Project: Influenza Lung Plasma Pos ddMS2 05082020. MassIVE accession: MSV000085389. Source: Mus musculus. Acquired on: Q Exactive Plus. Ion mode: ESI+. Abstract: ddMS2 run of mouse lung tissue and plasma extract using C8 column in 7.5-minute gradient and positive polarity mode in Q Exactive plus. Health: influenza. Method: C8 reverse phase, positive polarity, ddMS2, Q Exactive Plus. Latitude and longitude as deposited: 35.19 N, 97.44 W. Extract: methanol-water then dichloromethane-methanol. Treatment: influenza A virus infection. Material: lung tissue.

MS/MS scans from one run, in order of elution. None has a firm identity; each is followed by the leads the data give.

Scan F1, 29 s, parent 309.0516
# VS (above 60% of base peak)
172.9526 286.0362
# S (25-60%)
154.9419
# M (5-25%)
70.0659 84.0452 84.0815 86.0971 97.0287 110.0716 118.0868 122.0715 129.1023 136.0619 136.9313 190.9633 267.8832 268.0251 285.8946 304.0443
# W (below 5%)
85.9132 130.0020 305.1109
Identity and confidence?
Fragments with one fitting formula: 122.0715 C6H8N3+, 118.0868 C5H12NO2+, 110.0716 C5H8N3+, 86.0971 C5H12N+, 84.0815 C5H10N+, 84.0452 C4H6NO+, 70.0659 C4H8N+. Commonly read as 84.0815 (lysine or pipecolate immonium), 70.0659 (proline immonium), though other structures fit. No confident formula. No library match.

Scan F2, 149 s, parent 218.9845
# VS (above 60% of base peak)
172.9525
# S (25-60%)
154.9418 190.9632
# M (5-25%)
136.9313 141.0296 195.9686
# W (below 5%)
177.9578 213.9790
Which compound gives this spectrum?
Reads as inorganic or metal-containing ion.

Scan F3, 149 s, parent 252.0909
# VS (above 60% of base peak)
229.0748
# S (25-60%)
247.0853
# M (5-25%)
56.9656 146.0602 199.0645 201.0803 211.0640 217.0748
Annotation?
Reads as metal adduct ion.

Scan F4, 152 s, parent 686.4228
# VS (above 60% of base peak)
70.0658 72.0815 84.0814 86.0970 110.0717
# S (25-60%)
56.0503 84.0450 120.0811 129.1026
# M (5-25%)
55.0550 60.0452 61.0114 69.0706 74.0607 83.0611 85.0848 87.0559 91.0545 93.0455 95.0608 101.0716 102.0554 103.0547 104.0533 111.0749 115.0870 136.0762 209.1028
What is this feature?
Fragments with one fitting formula: 120.0811 C8H10N+, 115.0870 C5H11N2O+, 110.0717 C5H8N3+, 103.0547 C8H7+, 102.0554 C4H8NO2+, 101.0716 C4H9N2O+, 95.0608 C5H7N2+, 93.0455 C5H5N2+, 91.0545 C7H7+, 87.0559 C3H7N2O+, 86.0970 C5H12N+, 84.0814 C5H10N+, 84.0450 C4H6NO+, 83.0611 C4H7N2+, 74.0607 C3H8NO+, 72.0815 C4H10N+, 70.0658 C4H8N+, 69.0706 C5H9+, 60.0452 C2H6NO+, 56.0503 C3H6N+, 55.0550 C4H7+. Commonly read as 120.0811 (phenylalanine immonium), 110.0717 (histidine immonium), 84.0814 (lysine or pipecolate immonium), though other structures fit. No confident formula. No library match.

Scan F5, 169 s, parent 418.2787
# VS (above 60% of base peak)
67.0550 [C5H7+] 109.1016 [C8H13+] 229.1436 [C12H21O4+] 383.2430 [C21H35O6+ (loss of H2O + NH3)]
# M (5-25%)
55.0551 [C4H7+] 57.0343 [C3H5O+] 81.0705 [C6H9+] 83.0862 [C6H11+] 85.0291 [C4H5O2+] 95.0863 [C7H11+] 119.0860 [C9H11+] 155.1070 [C9H15O2+] 173.1176 [C9H17O3+]
# W (below 5%)
91.0547 [C7H7+]
Annotation?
Tentative composition C21H40NO7+.

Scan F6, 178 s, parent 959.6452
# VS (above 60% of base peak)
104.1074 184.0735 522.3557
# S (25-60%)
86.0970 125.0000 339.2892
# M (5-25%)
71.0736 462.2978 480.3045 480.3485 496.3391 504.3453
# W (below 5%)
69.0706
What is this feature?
Fragments with one fitting formula: 104.1074 C5H14NO+, 86.0970 C5H12N+. Commonly read as 104.1074 (choline), though other structures fit. No confident formula. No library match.

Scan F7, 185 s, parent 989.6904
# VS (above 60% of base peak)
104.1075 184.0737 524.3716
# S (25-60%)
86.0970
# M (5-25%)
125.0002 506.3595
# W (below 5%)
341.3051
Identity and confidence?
Fragments with one fitting formula: 104.1075 C5H14NO+, 86.0970 C5H12N+. Commonly read as 104.1075 (choline), though other structures fit. No confident formula. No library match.

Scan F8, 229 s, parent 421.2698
# VS (above 60% of base peak)
98.9847 [H4O4P+] 155.0105 [C3H8O5P+] 183.0419 [C5H12O5P+]
# M (5-25%)
57.0707 [C4H9+] 184.0734
# W (below 5%)
86.0970
Best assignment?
Tentative composition C21H42O6P+.

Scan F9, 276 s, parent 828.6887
# VS (above 60% of base peak)
264.2687 [C18H34N+]
# S (25-60%)
630.6190 [C42H80NO2+]
# M (5-25%)
67.0550 [C5H7+] 69.0707 [C5H9+] 79.0550 [C6H7+] 81.0706 [C6H9+] 82.0657 [C5H8N+] 83.0862 [C6H11+] 86.0970 [C5H12N+] 93.0706 [C7H9+] 95.0860 [C7H11+] 96.0814 [C6H10N+] 125.0000 184.0738 [C9H12O4+•] 252.2689 [C17H34N+] 282.2800 [C18H36NO+] 648.6283
# W (below 5%)
109.1018 [C8H13+] 618.6216 [C41H80NO2+] 632.6349 [C42H82NO2+]
Annotation?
C48H94NO9+; most likely C48H93NO9 as [M+H]+. No structure assigned.

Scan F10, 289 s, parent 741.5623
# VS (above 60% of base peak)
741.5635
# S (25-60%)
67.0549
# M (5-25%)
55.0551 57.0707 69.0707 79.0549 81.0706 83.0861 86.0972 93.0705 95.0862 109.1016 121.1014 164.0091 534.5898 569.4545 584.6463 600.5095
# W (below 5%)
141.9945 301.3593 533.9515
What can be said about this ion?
Fragments with one fitting formula: 121.1014 C9H13+, 109.1016 C8H13+, 95.0862 C7H11+, 93.0705 C7H9+, 86.0972 C5H12N+, 83.0861 C6H11+, 81.0706 C6H9+, 79.0549 C6H7+, 69.0707 C5H9+, 67.0549 C5H7+, 57.0707 C4H9+, 55.0551 C4H7+. Commonly read as 86.0972 (leucine or isoleucine immonium), though other structures fit. Formula candidates: C41H77N2O9+ (78% of fragment height). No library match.

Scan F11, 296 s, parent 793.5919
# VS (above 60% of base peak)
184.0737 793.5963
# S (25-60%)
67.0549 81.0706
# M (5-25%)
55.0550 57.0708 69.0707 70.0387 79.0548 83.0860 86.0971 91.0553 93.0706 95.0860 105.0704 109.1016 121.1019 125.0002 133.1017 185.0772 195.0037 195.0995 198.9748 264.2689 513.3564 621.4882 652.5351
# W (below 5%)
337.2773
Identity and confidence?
Fragments with one fitting formula: 133.1017 C10H13+, 121.1019 C9H13+, 109.1016 C8H13+, 105.0704 C8H9+, 95.0860 C7H11+, 93.0706 C7H9+, 91.0553 C7H7+, 86.0971 C5H12N+, 83.0860 C6H11+, 81.0706 C6H9+, 79.0548 C6H7+, 69.0707 C5H9+, 67.0549 C5H7+, 57.0708 C4H9+, 55.0550 C4H7+. No confident formula. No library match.

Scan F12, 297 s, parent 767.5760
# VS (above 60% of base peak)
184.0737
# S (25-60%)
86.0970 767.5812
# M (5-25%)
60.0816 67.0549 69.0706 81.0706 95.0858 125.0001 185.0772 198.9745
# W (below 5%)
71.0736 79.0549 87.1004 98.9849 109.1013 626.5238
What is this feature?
Fragments with one fitting formula: 95.0858 C7H11+, 86.0970 C5H12N+, 81.0706 C6H9+, 69.0706 C5H9+, 67.0549 C5H7+, 60.0816 C3H10N+. No confident formula. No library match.

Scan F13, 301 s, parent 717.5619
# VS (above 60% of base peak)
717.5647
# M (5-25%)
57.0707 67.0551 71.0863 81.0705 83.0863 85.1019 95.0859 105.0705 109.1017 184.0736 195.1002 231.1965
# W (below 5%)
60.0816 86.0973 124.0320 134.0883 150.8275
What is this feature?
Fragments with one fitting formula: 109.1017 C8H13+, 105.0705 C8H9+, 95.0859 C7H11+, 86.0973 C5H12N+, 85.1019 C6H13+, 83.0863 C6H11+, 81.0705 C6H9+, 71.0863 C5H11+, 67.0551 C5H7+, 60.0816 C3H10N+, 57.0707 C4H9+. No confident formula. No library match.

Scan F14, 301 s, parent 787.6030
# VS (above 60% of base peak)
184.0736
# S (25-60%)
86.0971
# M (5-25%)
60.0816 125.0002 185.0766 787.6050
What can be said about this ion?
Tentative composition C44H85NO8P+. Class: Glycerophospholipids. What was isolated is the M+1 isotope of that ion.

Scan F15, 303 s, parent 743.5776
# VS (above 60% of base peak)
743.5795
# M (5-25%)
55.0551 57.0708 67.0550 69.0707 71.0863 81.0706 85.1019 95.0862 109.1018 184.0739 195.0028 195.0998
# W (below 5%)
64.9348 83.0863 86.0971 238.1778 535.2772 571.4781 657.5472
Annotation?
Fragments with one fitting formula: 109.1018 C8H13+, 95.0862 C7H11+, 86.0971 C5H12N+, 85.1019 C6H13+, 83.0863 C6H11+, 81.0706 C6H9+, 71.0863 C5H11+, 69.0707 C5H9+, 67.0550 C5H7+, 57.0708 C4H9+, 55.0551 C4H7+. No confident formula. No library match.
